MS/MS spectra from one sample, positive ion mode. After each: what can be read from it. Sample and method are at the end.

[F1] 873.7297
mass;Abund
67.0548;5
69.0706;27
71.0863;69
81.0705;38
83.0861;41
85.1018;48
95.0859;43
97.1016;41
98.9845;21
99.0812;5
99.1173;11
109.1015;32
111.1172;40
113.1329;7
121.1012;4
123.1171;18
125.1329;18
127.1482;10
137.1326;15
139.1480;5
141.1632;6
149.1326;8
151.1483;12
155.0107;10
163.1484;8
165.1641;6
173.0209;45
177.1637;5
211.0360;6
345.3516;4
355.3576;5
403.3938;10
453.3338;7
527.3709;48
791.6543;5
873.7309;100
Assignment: Low-mass fragments fit 165.1641 C12H21+, 163.1484 C12H19+, 151.1483 C11H19+, 149.1326 C11H17+, 137.1326 C10H17+, 127.1482 C9H19+, 125.1329 C9H17+, 123.1171 C9H15+, 121.1012 C9H13+, 113.1329 C8H17+, 111.1172 C8H15+, 109.1015 C8H13+, 99.1173 C7H15+, 99.0812 C6H11O+, 97.1016 C7H13+, 95.0859 C7H11+, 85.1018 C6H13+, 83.0861 C6H11+, 81.0705 C6H9+, 71.0863 C5H11+, 69.0706 C5H9+, 67.0548 C5H7+. No confident formula. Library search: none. Elutes at 27.6 min.

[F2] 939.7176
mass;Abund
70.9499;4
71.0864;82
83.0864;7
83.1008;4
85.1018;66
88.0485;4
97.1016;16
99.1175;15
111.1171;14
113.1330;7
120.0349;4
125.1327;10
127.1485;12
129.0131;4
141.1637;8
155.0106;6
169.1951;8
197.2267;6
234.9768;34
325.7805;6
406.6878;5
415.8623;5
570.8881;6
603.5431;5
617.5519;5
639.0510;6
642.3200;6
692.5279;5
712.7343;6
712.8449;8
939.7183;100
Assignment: Low-mass fragments fit 127.1485 C9H19+, 125.1327 C9H17+, 113.1330 C8H17+, 111.1171 C8H15+, 99.1175 C7H15+, 97.1016 C7H13+, 85.1018 C6H13+, 83.0864 C6H11+, 71.0864 C5H11+. No confident formula. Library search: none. Elutes at 27.3 min.

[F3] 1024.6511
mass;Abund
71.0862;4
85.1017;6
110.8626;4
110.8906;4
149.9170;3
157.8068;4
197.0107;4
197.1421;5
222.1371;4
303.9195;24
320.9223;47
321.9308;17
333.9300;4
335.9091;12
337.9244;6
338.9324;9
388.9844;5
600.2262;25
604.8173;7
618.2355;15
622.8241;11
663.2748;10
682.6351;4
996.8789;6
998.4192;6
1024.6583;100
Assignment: Low-mass fragments fit 85.1017 C6H13+, 71.0862 C5H11+. No confident formula. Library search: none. Elutes at 27.8 min.

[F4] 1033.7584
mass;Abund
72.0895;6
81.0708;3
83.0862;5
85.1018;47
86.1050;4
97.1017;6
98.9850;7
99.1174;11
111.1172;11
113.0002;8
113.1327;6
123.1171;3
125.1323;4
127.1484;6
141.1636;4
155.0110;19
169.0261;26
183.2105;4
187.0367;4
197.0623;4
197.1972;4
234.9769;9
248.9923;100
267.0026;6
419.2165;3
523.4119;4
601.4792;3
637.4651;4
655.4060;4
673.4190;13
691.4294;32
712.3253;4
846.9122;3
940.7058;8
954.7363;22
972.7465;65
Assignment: Low-mass fragments fit 127.1484 C9H19+, 113.1327 C8H17+, 111.1172 C8H15+, 99.1174 C7H15+, 97.1017 C7H13+, 85.1018 C6H13+. No confident formula. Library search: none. Elutes at 27.9 min.

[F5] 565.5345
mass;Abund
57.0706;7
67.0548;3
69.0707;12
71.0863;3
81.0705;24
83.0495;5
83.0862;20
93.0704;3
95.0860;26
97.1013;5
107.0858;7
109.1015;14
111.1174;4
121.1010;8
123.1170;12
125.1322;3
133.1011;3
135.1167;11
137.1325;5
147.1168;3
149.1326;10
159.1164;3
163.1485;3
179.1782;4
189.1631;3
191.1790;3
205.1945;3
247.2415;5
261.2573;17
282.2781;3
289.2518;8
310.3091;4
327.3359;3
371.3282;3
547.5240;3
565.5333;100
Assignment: Tentative composition C40H69O+. Estimated probability 0.51. Elutes at 27.9 min.
Peaks: 565.5333 C40H69O+ (precursor); 163.1485 C12H19+; 149.1326 C11H17+; 147.1168 C11H15+; 137.1325 C10H17+; 135.1167 C10H15+; 133.1011 C10H13+; 125.1322 C9H17+; 123.1170 C9H15+; 121.1010 C9H13+; 111.1174 C8H15+; 109.1015 C8H13+; 107.0858 C8H11+; 97.1013 C7H13+; 95.0860 C7H11+; 93.0704 C7H9+; 83.0862 C6H11+; 83.0495 C5H7O+; 81.0705 C6H9+; 71.0863 C5H11+; 69.0707 C5H9+; 67.0548 C5H7+; 57.0706 C4H9+

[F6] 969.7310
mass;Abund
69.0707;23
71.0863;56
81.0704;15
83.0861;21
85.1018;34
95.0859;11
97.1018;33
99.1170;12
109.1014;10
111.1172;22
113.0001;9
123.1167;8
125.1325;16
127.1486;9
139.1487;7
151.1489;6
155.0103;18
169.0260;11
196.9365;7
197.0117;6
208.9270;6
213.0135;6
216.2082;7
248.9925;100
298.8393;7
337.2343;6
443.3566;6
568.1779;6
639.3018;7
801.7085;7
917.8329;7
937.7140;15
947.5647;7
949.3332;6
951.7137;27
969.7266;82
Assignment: Low-mass fragments fit 151.1489 C11H19+, 139.1487 C10H19+, 127.1486 C9H19+, 125.1325 C9H17+, 111.1172 C8H15+, 109.1014 C8H13+, 99.1170 C7H15+, 97.1018 C7H13+, 95.0859 C7H11+, 85.1018 C6H13+, 83.0861 C6H11+, 81.0704 C6H9+, 71.0863 C5H11+, 69.0707 C5H9+. No confident formula. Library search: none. Elutes at 28.2 min.

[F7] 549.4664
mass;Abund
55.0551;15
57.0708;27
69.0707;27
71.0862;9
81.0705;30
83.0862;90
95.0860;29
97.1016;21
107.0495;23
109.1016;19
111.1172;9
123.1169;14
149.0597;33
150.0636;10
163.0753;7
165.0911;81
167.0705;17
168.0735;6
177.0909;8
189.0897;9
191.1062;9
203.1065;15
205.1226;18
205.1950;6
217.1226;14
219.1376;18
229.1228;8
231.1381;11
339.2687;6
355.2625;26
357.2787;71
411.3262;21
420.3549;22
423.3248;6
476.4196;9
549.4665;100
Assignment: Low-mass fragments fit 123.1169 C9H15+, 111.1172 C8H15+, 109.1016 C8H13+, 107.0495 C7H7O+, 97.1016 C7H13+, 95.0860 C7H11+, 83.0862 C6H11+, 81.0705 C6H9+, 71.0862 C5H11+, 69.0707 C5H9+. No confident formula. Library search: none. Elutes at 27.4 min.

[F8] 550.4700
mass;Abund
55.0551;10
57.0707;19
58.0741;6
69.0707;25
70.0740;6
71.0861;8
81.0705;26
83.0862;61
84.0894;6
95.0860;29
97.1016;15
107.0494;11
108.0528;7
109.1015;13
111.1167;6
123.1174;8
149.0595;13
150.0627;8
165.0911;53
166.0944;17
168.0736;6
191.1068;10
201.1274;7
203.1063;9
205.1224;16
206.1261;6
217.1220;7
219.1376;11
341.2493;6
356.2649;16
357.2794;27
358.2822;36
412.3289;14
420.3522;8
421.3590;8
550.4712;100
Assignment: Low-mass fragments fit 123.1174 C9H15+, 109.1015 C8H13+, 107.0494 C7H7O+, 97.1016 C7H13+, 95.0860 C7H11+, 83.0862 C6H11+, 81.0705 C6H9+, 71.0861 C5H11+, 69.0707 C5H9+. No confident formula. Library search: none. Elutes at 27.3 min.

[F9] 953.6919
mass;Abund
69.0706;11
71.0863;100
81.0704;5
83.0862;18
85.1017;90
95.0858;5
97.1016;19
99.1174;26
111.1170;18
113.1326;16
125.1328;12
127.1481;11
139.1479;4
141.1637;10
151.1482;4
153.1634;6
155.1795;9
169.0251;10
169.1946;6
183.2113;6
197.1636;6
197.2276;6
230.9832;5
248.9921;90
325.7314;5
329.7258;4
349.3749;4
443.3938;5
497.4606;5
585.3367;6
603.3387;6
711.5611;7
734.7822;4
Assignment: Low-mass fragments fit 169.0251 C6H5N2O4+, 127.1481 C9H19+, 125.1328 C9H17+, 113.1326 C8H17+, 111.1170 C8H15+, 99.1174 C7H15+, 97.1016 C7H13+, 95.0858 C7H11+, 85.1017 C6H13+, 83.0862 C6H11+, 81.0704 C6H9+, 71.0863 C5H11+, 69.0706 C5H9+. No confident formula. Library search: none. Elutes at 27.6 min.

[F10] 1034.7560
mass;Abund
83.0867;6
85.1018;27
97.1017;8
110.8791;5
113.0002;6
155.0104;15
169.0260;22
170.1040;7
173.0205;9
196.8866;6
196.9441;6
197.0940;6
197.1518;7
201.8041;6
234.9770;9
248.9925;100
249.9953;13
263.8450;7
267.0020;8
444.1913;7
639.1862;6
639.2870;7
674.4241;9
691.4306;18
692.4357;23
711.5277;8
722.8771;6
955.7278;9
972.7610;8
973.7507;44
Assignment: Low-mass fragments fit 170.1040 C6H12N5O+, 97.1017 C7H13+, 85.1018 C6H13+. No confident formula. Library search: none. Elutes at 28.0 min.

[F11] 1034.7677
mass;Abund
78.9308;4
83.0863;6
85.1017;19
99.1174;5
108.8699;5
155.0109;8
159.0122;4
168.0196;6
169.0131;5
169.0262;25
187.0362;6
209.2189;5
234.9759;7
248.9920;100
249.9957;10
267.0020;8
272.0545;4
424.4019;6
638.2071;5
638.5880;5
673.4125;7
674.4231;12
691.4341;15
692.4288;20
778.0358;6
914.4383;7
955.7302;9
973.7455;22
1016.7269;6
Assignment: Low-mass fragments fit 99.1174 C7H15+, 85.1017 C6H13+, 83.0863 C6H11+. No confident formula. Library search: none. Elutes at 27.6 min.

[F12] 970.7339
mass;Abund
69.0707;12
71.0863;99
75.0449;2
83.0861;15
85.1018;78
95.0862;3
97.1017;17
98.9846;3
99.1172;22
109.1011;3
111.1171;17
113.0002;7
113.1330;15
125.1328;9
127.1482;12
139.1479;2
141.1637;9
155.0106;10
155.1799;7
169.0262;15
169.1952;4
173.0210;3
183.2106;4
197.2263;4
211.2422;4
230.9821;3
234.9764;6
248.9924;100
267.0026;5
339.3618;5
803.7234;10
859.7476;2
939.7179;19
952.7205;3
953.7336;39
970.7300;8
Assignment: Low-mass fragments fit 155.1799 C11H23+, 127.1482 C9H19+, 125.1328 C9H17+, 113.1330 C8H17+, 111.1171 C8H15+, 99.1172 C7H15+, 97.1017 C7H13+, 85.1018 C6H13+, 83.0861 C6H11+, 71.0863 C5H11+, 69.0707 C5H9+. No confident formula. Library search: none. Elutes at 28.2 min.

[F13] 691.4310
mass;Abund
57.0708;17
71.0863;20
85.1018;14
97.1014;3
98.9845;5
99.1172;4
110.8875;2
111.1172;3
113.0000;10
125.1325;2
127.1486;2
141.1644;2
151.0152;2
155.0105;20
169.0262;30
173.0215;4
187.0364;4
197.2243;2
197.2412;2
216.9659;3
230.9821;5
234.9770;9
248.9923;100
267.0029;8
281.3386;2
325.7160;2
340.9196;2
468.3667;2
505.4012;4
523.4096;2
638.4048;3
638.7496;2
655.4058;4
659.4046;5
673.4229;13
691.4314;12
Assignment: Tentative composition C32H69O11P2+. Estimated probability 0.58. Elutes at 27.5 min.
Chance of each structure for C32H68O11P2 [M+H]+: 0.12 COP(=O)(O)OCC(O)COP(=O)(O)OCC(COCCC(C)CCCC(C)CCCC(C)C)OCCC(C)CCCC(C)C (in silico); 0.88 none of these
Peaks: 691.4314 C32H69O11P2+ (precursor); 673.4229 C32H67O10P2+ loss of H2O; 234.9770 C3H9O8P2+; 230.9821 C4H9O7P2+; 173.0215 C3H10O6P+; 169.0262 C4H10O5P+; 155.0105 C3H8O5P+; 113.0000 CH6O4P+; 99.1172 C7H15+; 98.9845 H4O4P+; 85.1018 C6H13+; 71.0863 C5H11+; 57.0708 C4H9+

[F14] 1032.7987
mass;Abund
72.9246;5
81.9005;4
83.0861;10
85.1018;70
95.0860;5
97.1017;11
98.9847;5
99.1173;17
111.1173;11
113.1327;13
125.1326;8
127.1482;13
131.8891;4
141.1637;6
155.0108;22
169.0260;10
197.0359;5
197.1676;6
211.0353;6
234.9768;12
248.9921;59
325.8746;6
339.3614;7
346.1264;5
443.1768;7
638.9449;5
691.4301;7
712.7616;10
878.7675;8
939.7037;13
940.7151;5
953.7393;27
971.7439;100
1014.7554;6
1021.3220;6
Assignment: Low-mass fragments fit 127.1482 C9H19+, 125.1326 C9H17+, 113.1327 C8H17+, 111.1173 C8H15+, 99.1173 C7H15+, 97.1017 C7H13+, 95.0860 C7H11+, 85.1018 C6H13+, 83.0861 C6H11+. No confident formula. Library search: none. Elutes at 27.4 min.

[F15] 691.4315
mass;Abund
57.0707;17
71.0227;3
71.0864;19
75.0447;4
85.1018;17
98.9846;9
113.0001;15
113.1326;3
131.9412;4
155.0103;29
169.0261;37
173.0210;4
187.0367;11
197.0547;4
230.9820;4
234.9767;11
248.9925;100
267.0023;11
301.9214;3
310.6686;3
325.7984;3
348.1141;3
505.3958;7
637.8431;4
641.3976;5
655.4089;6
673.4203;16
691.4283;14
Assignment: Tentative composition C32H69O11P2+. Estimated probability 0.58. Elutes at 28.2 min.
Chance of each structure for C32H68O11P2 [M+H]+: 0.12 COP(=O)(O)OCC(O)COP(=O)(O)OCC(COCCC(C)CCCC(C)CCCC(C)C)OCCC(C)CCCC(C)C (in silico); 0.88 none of these
Peaks: 691.4283 C32H69O11P2+ (precursor); 641.3976 C31H63O9P2+ loss of CH6O2; 505.3958 C28H59O3P2+; 248.9925 C4H11O8P2+; 234.9767 C3H9O8P2+; 187.0367 C4H12O6P+; 169.0261 C4H10O5P+; 155.0103 C3H8O5P+; 113.0001 CH6O4P+; 98.9846 H4O4P+; 85.1018 C6H13+; 75.0447 C3H7O2+; 71.0864 C5H11+; 57.0707 C4H9+

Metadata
Species: Natronolimnobius baerhuensis
Mass spectrometer: Q Exactive
Run details: material: archaeal cells, intact polar lipids; strain: JCM 12253
Title: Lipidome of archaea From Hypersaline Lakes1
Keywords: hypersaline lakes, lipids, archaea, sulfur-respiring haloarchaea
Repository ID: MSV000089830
